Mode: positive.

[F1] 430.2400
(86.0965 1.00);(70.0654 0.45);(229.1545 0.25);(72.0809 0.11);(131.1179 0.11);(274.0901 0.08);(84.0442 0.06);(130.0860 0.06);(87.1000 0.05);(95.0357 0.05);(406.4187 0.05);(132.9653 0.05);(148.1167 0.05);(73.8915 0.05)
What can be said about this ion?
Small ions: 131.1179 C6H15N2O+, 130.0860 C6H12NO2+, 86.0965 C5H12N+, 84.0442 C4H6NO+, 72.0809 C4H10N+, 70.0654 C4H8N+. RT = 1.8 min

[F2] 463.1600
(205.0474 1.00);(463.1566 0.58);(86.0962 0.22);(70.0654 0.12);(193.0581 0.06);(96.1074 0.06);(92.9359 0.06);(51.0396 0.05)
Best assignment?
Small ions: 86.0962 C5H12N+, 70.0654 C4H8N+. Formula candidates: C24H23N4O6+, score 0.18. RT = 1.8 min

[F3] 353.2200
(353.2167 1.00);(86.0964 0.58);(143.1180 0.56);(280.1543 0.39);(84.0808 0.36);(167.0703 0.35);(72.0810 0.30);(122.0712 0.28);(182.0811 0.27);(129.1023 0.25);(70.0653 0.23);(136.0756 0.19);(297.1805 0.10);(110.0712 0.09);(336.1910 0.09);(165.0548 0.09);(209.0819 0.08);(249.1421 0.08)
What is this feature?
Small ions: 143.1180 C7H15N2O+, 136.0756 C8H10NO+, 129.1023 C6H13N2O+, 122.0712 C6H8N3+, 110.0712 C5H8N3+, 86.0964 C5H12N+, 84.0808 C5H10N+, 72.0810 C4H10N+, 70.0653 C4H8N+. RT = 2.2 min

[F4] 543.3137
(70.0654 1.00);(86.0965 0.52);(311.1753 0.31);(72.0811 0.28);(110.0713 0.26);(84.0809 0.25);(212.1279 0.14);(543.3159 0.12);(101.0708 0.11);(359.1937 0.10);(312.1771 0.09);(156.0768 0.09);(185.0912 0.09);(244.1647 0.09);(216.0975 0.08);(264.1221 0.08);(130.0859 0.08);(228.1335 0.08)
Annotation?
Small ions: 156.0768 C6H10N3O2+, 130.0859 C6H12NO2+, 110.0713 C5H8N3+, 101.0708 C4H9N2O+, 86.0965 C5H12N+, 84.0809 C5H10N+, 72.0811 C4H10N+, 70.0654 C4H8N+. RT = 2.3 min

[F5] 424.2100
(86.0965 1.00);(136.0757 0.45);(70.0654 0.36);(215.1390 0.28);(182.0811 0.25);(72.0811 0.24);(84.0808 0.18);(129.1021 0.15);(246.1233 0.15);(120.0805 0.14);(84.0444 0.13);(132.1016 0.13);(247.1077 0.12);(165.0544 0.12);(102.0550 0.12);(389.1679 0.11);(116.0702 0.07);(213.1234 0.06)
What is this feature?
Small ions: 136.0757 C8H10NO+, 132.1016 C6H14NO2+, 129.1021 C6H13N2O+, 120.0805 C8H10N+, 116.0702 C5H10NO2+, 102.0550 C4H8NO2+, 86.0965 C5H12N+, 84.0808 C5H10N+, 84.0444 C4H6NO+, 72.0811 C4H10N+, 70.0654 C4H8N+. RT = 2.3 min

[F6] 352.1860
(159.1128 1.00) C7H15N2O2+;(72.0810 0.80) C4H10N+;(187.1077 0.44) C8H15N2O3+;(166.0862 0.44) C9H12NO2+;(120.0808 0.43) C8H10N+;(136.0756 0.36) C8H10NO+;(86.0965 0.26) C5H12N+;(162.0550 0.25) C9H8NO2+;(253.1183 0.24) C12H17N2O4+ (C5H9NO lost);(84.0809 0.17) C5H10N+;(70.0654 0.13) C4H8N+;(60.0448 0.12) C2H6NO+;(239.1380 0.10) C12H19N2O3+;(114.0912 0.10) C6H12NO+;(207.1130 0.09) C11H15N2O2+;(110.0715 0.09) C5H8N3+;(129.1384 0.09) C7H17N2+;(87.0553 0.05) C3H7N2O+
Which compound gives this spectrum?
Tentatively Val-Ser-Phe, CC(C)C(N)C(=O)NC(CO)C(=O)NC(Cc1ccccc1)C(=O)O or a related isomer (C17H25N3O5, [M+H]+). Likely class: Polypeptides. RT = 2.5 min.
Candidates for C17H25N3O5 [M+H]+, with the chance of each: Val-Ser-Phe, CC(C)C(N)C(=O)NC(CO)C(=O)NC(Cc1ccccc1)C(=O)O 0.69; Ser-Val-Phe, CC(C)C(NC(=O)C(N)CO)C(=O)NC(Cc1ccccc1)C(=O)O 0.04; none of these 0.27

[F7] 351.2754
(351.2754 1.00) C19H35N4O2+ precursor;(112.1120 0.97) C7H14N+;(129.1386 0.67) C7H17N2+;(206.1175 0.42) C12H16NO2+;(86.0965 0.31) C5H12N+;(84.0809 0.29) C5H10N+;(277.1913 0.27) C16H25N2O2+ (C3H10N2 lost);(130.0499 0.24);(192.1010 0.20) C11H14NO2+;(72.0810 0.19) C4H10N+;(76.0218 0.15);(162.0548 0.14) C9H8NO2+;(207.0650 0.12);(70.0654 0.11) C4H8N+;(132.0804 0.09) C9H10N+;(271.0598 0.09);(129.1021 0.08) C6H13N2O+;(131.0530 0.07)
Annotation?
Likely formula C19H34N4O2 ([M+H]+, ion C19H35N4O2+). RT = 2.6 min.
Candidates for C19H34N4O2 [M+H]+, with the chance of each: NCCCNCCCCNCCCNC(=O)CCc1ccc(O)cc1 0.45; NCCCNCCCCNCCCNC(=O)CCc1ccccc1O 0.06; NCCCNCCCCNCCCNC(=O)CCc1cccc(O)c1 0.05; none of these 0.44

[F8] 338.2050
(338.2051 1.00) C15H29N3NaO4+ precursor;(225.1212 0.57) C9H18N2NaO3+;(178.0864 0.53) C10H12NO2+;(177.0546 0.32) C10H9O3+;(132.0807 0.18) C9H10N+;(154.0842 0.18) C6H13NNaO2+;(86.0966 0.17) C5H12N+;(120.0806 0.12) C8H10N+;(179.0896 0.10);(70.0654 0.10) C4H8N+;(84.0811 0.10) C5H10N+;(164.0690 0.07) C7H11NNaO2+;(112.0367 0.07) C3H7NNaO2+;(130.0501 0.04) C5H8NO3+;(110.0713 0.04) C5H8N3+;(109.0647 0.03) C7H9O+;(320.1914 0.03);(123.1171 0.03) C9H15+
Best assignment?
Tentative composition C15H29N3NaO4+. The call may need more than this one scan. RT = 2.7 min

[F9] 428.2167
(120.0807 1.00) C8H10N+;(72.0810 0.55) C4H10N+;(70.0654 0.50) C4H8N+;(219.1491 0.50) C13H19N2O+;(215.1389 0.18) C10H19N2O3+;(86.0964 0.15) C5H12N+;(247.1438 0.13) C14H19N2O2+;(229.1543 0.12) C11H21N2O3+;(409.2707 0.08);(182.0818 0.08) C9H12NO3+;(329.1484 0.07) C18H21N2O4+ (C5H9NO lost);(136.0755 0.06) C8H10NO+;(84.0807 0.06) C5H10N+;(87.0918 0.05) C4H11N2+;(391.2580 0.04);(110.0710 0.03);(185.1649 0.02);(116.0703 0.02)
What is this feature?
Tentatively Val-Phe-Tyr, CC(C)C(N)C(=O)NC(Cc1ccccc1)C(=O)NC(Cc1ccc(O)cc1)C(=O)O or a related isomer (C23H29N3O5, [M+H]+). Likely class: Polypeptides. RT = 2.8 min.
Candidates for C23H29N3O5 [M+H]+, with the chance of each: Val-Phe-Tyr, CC(C)C(N)C(=O)NC(Cc1ccccc1)C(=O)NC(Cc1ccc(O)cc1)C(=O)O 0.63; Phe-Val-Tyr, CC(C)C(NC(=O)C(N)Cc1ccccc1)C(=O)NC(Cc1ccc(O)cc1)C(=O)O 0.09; none of these 0.28

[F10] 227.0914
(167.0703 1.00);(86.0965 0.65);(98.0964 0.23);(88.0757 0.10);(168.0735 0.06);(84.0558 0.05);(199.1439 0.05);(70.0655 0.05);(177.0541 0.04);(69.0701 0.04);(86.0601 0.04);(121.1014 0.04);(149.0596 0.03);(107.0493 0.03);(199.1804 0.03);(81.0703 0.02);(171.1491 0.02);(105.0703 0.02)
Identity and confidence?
Mass differences fit C2H4O2 to 167.0703. Small ions: 88.0757 C4H10NO+, 84.0558 C3H6N3+. RT = 2.8 min

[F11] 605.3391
(244.1291 1.00) C10H18N3O4+;(187.1440 0.44) C9H19N2O2+;(70.0654 0.44) C4H8N+;(147.0764 0.39) C5H11N2O3+;(86.0965 0.26) C5H12N+;(215.1391 0.19) C10H19N2O3+;(116.0706 0.18) C5H10NO2+;(120.0807 0.18) C8H10N+;(295.1644 0.15) C15H23N2O4+;(229.1548 0.14) C11H21N2O3+;(101.0709 0.10) C4H9N2O+;(313.1752 0.10) C15H25N2O5+;(391.1966 0.09) C18H31O9+;(265.1542 0.09) C14H21N2O3+;(323.1599 0.09) C16H23N2O5+;(227.1023 0.09) C10H15N2O4+;(279.1332 0.09) C14H19N2O4+;(251.1387 0.09) C13H19N2O3+
Annotation?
Likely formula C27H48N4O11 ([M+H]+, ion C27H49N4O11+). A better scan would help confirm this. RT = 2.8 min

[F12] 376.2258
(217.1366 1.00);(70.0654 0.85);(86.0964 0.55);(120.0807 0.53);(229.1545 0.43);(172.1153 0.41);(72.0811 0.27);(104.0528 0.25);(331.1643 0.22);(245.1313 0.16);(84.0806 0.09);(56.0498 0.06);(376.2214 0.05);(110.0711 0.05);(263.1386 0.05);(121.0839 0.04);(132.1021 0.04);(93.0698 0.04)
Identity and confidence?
Small ions: 120.0807 C8H10N+, 86.0964 C5H12N+, 84.0806 C5H10N+, 72.0811 C4H10N+, 70.0654 C4H8N+, 56.0498 C3H6N+. Formula candidates: C17H34N3O4S+, score 0.44. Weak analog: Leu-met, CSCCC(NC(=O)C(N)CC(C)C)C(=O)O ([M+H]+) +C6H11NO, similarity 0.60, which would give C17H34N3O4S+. RT = 3.1 min

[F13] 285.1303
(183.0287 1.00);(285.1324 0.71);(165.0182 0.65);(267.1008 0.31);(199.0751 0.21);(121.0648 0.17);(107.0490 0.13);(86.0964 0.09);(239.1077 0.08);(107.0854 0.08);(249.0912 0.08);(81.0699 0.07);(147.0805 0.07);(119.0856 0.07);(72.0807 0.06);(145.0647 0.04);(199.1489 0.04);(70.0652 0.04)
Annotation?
Small ions: 121.0648 C8H9O+, 119.0856 C9H11+, 107.0854 C8H11+, 107.0490 C7H7O+, 86.0964 C5H12N+, 81.0699 C6H9+, 72.0807 C4H10N+. RT = 3.2 min

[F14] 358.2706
(86.0965 1.00) C5H12N+;(199.1803 0.46) C11H23N2O+;(204.0631 0.13);(227.1753 0.13) C12H23N2O2+;(72.0810 0.05) C4H10N+;(245.1866 0.04) C12H25N2O3+;(70.0654 0.04) C4H8N+;(87.0998 0.04);(205.0492 0.03);(206.0427 0.03);(69.0701 0.03);(84.0808 0.02);(95.0855 0.02);(81.0698 0.02);(200.1837 0.02);(93.0698 0.02);(130.0863 0.02);(84.0443 0.02)
Best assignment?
Likely formula C18H35N3O4 ([M+H]+, ion C18H36N3O4+). RT = 3.2 min.
Candidates for C18H35N3O4 [M+H]+, with the chance of each: Leu-leu-leu, CC(C)CC(N)C(=O)NC(CC(C)C)C(=O)NC(CC(C)C)C(=O)O 0.15; Ile-Ile-Ile, CCC(C)C(N)C(=O)NC(C(=O)NC(C(=O)O)C(C)CC)C(C)CC 0.04; none of these 0.81

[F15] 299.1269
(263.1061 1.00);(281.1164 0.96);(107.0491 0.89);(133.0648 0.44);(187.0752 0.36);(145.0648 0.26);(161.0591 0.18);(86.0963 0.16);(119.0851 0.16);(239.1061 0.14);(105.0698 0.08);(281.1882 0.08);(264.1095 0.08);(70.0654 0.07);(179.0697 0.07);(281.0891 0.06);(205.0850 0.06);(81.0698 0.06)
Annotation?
Mass differences fit H2O to 281.1164, 2 H2O to 263.1061, C2H4O2 to 239.1061. Small ions: 119.0851 C9H11+, 107.0491 C7H7O+, 105.0698 C8H9+, 86.0963 C5H12N+, 81.0698 C6H9+, 70.0654 C4H8N+. Formula candidates: C13H20ClN4O2+, score 0.09. RT = 3.3 min

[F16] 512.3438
(215.1390 1.00) C10H19N2O3+;(86.0965 0.75) C5H12N+;(70.0654 0.64) C4H8N+;(136.0757 0.25) C8H10NO+;(120.0806 0.23) C8H10N+;(283.1434 0.15);(185.1283 0.12) C9H17N2O2+;(138.0548 0.09) C7H8NO2+;(203.1387 0.08) C9H19N2O3+;(72.0811 0.08) C4H10N+;(157.1334 0.07) C8H17N2O+;(311.1391 0.06);(110.0713 0.06) C5H8N3+;(184.0744 0.05);(204.0868 0.03);(216.1424 0.03);(156.0773 0.03);(75.0442 0.03)
Which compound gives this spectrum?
Tentative composition C25H46N5O6+. RT = 3.3 min

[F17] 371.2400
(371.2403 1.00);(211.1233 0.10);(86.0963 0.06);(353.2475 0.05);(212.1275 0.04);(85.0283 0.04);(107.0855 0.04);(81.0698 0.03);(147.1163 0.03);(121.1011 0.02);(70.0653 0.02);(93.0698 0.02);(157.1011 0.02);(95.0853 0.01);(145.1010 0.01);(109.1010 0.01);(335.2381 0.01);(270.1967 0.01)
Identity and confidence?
Small ions: 157.1011 C12H13+, 147.1163 C11H15+, 145.1010 C11H13+, 121.1011 C9H13+, 109.1010 C8H13+, 107.0855 C8H11+, 95.0853 C7H11+, 93.0698 C7H9+, 86.0963 C5H12N+, 85.0283 C4H5O2+, 81.0698 C6H9+, 70.0653 C4H8N+. RT = 3.5 min

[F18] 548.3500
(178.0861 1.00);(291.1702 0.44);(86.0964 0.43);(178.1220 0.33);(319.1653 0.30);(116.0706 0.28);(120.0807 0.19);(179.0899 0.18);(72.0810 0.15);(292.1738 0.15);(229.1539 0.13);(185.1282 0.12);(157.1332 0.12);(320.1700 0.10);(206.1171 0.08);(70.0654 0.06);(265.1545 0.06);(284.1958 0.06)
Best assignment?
Small ions: 157.1332 C8H17N2O+, 120.0807 C8H10N+, 116.0706 C5H10NO2+, 86.0964 C5H12N+, 72.0810 C4H10N+, 70.0654 C4H8N+. Formula candidates: C30H50N3O4S+, score 0.30. RT = 3.6 min

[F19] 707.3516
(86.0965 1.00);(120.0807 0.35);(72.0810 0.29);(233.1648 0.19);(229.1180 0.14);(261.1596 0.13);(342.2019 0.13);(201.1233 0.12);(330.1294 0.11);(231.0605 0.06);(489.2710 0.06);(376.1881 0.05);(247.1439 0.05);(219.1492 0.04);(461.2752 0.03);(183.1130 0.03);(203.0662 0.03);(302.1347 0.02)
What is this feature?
Small ions: 120.0807 C8H10N+, 86.0965 C5H12N+, 72.0810 C4H10N+. RT = 3.6 min

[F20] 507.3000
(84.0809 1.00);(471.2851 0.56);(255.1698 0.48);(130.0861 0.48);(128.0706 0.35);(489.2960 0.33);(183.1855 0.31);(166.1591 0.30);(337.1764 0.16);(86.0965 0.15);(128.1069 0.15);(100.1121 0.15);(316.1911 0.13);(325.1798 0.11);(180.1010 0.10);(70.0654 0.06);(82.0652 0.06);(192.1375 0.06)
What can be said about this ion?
Small ions: 166.1591 C11H20N+, 130.0861 C6H12NO2+, 128.1069 C7H14NO+, 128.0706 C6H10NO2+, 100.1121 C6H14N+, 86.0965 C5H12N+, 84.0809 C5H10N+, 82.0652 C5H8N+, 70.0654 C4H8N+. RT = 3.8 min

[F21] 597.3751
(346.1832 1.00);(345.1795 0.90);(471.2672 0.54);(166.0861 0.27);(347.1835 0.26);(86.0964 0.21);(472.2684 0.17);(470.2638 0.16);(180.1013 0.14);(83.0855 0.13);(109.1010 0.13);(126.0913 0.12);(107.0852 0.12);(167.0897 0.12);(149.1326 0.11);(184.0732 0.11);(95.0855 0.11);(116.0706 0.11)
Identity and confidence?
Small ions: 149.1326 C11H17+, 126.0913 C7H12NO+, 116.0706 C5H10NO2+, 109.1010 C8H13+, 107.0852 C8H11+, 95.0855 C7H11+, 86.0964 C5H12N+, 83.0855 C6H11+. RT = 3.9 min

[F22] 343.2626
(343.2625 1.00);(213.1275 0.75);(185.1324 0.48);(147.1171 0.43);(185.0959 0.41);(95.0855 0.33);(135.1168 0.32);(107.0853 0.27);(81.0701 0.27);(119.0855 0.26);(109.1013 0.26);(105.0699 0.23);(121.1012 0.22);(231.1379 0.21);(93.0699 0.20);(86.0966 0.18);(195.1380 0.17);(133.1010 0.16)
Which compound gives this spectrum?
Small ions: 147.1171 C11H15+, 135.1168 C10H15+, 133.1010 C10H13+, 121.1012 C9H13+, 119.0855 C9H11+, 109.1013 C8H13+, 107.0853 C8H11+, 105.0699 C8H9+, 95.0855 C7H11+, 93.0699 C7H9+, 86.0966 C5H12N+, 81.0701 C6H9+. RT = 4.0 min

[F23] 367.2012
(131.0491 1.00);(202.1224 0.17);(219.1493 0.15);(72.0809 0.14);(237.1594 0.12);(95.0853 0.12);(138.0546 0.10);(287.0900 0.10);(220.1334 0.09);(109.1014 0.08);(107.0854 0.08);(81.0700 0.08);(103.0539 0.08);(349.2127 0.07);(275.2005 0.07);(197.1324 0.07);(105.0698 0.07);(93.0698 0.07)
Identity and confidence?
Formula candidates: C22H27N2O3+, score 0.68. Top candidate: [M+H]+ of C22H26N2O3. Assuming C22H27N2O3+: assigned ions: 237.1594 C13H21N2O2+, 220.1334 C13H18NO2+, 219.1493 C13H19N2O+, 202.1224 C13H16NO+, 197.1324 C15H17+, 138.0546 C7H8NO2+, 131.0491 C9H7O+, 109.1014 C8H13+, 107.0854 C8H11+, 105.0698 C8H9+, 103.0539 C8H7+, 95.0853 C7H11+, 93.0698 C7H9+, 81.0700 C6H9+, 72.0809 C4H10N+. RT = 4.2 min

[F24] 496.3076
(124.0426 1.00) C3H10NO2S+;(331.0810 0.91);(108.0478 0.54) C3H10NOS+;(378.2781 0.39) C26H36NO+;(335.2385 0.25);(396.2899 0.19) C26H38NO2+;(75.0264 0.15) C3H7S+;(109.1013 0.15) C8H13+;(317.2249 0.14) C24H29+;(159.1169 0.13) C12H15+;(227.1423 0.12) C16H19O+;(81.0699 0.12) C6H9+;(209.1321 0.12) C16H17+;(315.0490 0.12);(460.2861 0.12) C27H42NO3S+ (2 H2O lost);(107.0854 0.12) C8H11+;(147.1165 0.11) C11H15+;(95.0855 0.07) C7H11+
What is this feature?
Tentative composition C27H46NO5S+. RT = 4.3 min

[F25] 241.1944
(241.1949 1.00) C18H25+ precursor;(185.1326 0.13) C14H17+ (C4H8 lost);(145.1013 0.12) C11H13+ (C7H12 lost);(171.1169 0.10) C13H15+ (C5H10 lost);(147.1166 0.08) C11H15+ (C7H10 lost);(159.1167 0.08) C12H15+ (C6H10 lost);(131.0857 0.07) C10H11+;(199.1472 0.07) C15H19+ (C3H6 lost);(133.1012 0.07) C10H13+;(143.0853 0.06) C11H11+ (C7H14 lost);(105.0697 0.06) C8H9+;(223.1499 0.06);(81.0699 0.05) C6H9+;(95.0853 0.05) C7H11+;(157.1009 0.05) C12H13+ (C6H12 lost);(107.0855 0.04) C8H11+;(119.0854 0.04) C9H11+;(93.0698 0.04) C7H9+
What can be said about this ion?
Likely formula C18H28O2 ([M+H-2H2O]+, ion C18H25+). RT = 4.5 min.
Candidates, with the chance of each: 19 norandrosterone, CC12CCC3C4CCC(O)CC4CCC3C1CCC2=O as [M+H-2H2O]+ 0.13; CC1=C2CCC3C4=C(CCC3C2CC1)CC(O)CC4 as [M+H-H2O]+ 0.08; CC12CCC3C4=C(CCCC4)CCC3C1CCC2=O as [M+H-H2O]+ 0.03; none of these 0.76

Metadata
Source: Homo sapiens
MS platform: Q Exactive
Preparation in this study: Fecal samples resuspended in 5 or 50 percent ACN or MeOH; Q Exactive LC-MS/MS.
Material: feces
Extract: 50% methanol
Data set: Fecal characterization test dataset
